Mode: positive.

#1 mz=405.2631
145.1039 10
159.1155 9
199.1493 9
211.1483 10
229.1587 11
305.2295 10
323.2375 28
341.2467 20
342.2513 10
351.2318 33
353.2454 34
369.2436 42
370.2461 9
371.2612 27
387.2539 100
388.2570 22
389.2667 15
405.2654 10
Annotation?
C24H37O5+; most likely C24H36O5 as [M+H]+. No structure assigned. Class: Steroids and steroid derivatives. Confidence 0.96. Retention 3.8 min.
Chance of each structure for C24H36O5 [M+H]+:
7beta-hydroxy-3,12-dioxo-5beta-cholan-24-oate, CC(CCC(=O)O)C1CCC2C3C(O)CC4CC(=O)CCC4(C)C3CC(=O)C12C, p=0.19
3alpha-Hydroxy-1,7-dioxo-5beta-cholan-24-oic Acid, CC(CCC(=O)O)C1CCC2C3C(=O)CC4CC(O)CC(=O)C4(C)C3CCC12C, p=0.05
6,7-diketolithocholic acid, CC(CCC(=O)O)C1CCC2C3C(=O)C(=O)C4CC(O)CCC4(C)C3CCC12C, p=0.05
2beta,3beta-Dihydroxy-6-oxo-5alpha-chol-7-en-24-oic acid, CC(CCC(=O)O)C1CCC2C3=CC(=O)C4CC(O)C(O)CC4(C)C3CCC21C, p=0.03
none of these, p=0.68

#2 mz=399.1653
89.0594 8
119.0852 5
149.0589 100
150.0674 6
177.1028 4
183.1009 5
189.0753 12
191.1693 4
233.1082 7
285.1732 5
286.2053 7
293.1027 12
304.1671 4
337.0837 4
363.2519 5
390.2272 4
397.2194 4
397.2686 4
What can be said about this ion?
Ion formula probably C19H27O9+. This scan alone may not settle the call. Confidence 0.81. Retention 3.8 min.

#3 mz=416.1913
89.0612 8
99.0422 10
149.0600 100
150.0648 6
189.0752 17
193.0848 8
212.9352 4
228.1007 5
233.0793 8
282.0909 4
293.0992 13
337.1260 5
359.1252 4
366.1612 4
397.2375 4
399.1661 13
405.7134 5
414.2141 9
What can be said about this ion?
Ion formula probably C20H26N5O5+. This scan alone may not settle the call. Confidence 0.77. Retention 3.8 min.

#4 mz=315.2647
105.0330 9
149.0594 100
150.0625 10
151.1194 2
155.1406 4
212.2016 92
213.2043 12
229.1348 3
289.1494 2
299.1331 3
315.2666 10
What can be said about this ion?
Tentatively carboxymethyl-[3-(decanoylamino)propyl]-dimethylazanium, CCCCCCCCCC(=O)NCCC[N+](C)(C)CC(=O)O (C17H34N2O3, [M+H]+). This scan alone may not settle the call. Confidence 0.68. Retention 3.8 min.
Chance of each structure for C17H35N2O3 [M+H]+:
carboxymethyl-[3-(decanoylamino)propyl]-dimethylazanium, CCCCCCCCCC(=O)NCCC[N+](C)(C)CC(=O)O, p=0.68
none of these, p=0.32

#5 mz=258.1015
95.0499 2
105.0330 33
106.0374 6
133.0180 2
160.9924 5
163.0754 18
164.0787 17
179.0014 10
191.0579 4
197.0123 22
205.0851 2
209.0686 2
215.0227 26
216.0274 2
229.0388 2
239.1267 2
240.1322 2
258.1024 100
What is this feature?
Probably not a sample metabolite as such: calcium adduct ion, CaC10H20NO4+. Confidence 0.52. Retention 3.9 min.

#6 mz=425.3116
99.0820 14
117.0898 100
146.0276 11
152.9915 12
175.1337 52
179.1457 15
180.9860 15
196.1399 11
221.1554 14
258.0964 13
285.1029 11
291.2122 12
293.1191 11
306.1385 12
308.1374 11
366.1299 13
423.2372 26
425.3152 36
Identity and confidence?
Ion formula probably C21H45O8+. Retention 3.9 min.

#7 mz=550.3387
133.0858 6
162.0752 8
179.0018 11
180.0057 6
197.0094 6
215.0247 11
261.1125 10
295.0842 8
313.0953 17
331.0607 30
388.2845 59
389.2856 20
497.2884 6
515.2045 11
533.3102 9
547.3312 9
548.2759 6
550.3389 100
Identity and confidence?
Ion formula probably C30H48NO8+. This scan alone may not settle the call. Retention 3.9 min.

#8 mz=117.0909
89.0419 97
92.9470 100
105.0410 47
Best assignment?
C6H13O2+; most likely C6H12O2 as [M+H]+. No structure assigned. Much of the strong signal is not assigned to this ion. Retention 4.0 min.

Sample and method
Sample origin: Homo sapiens
MS platform: maXis
Sample metadata: material: feces
Project: Danone fermentation study
Tags: fecal, fermentation, fermented foods
Accession: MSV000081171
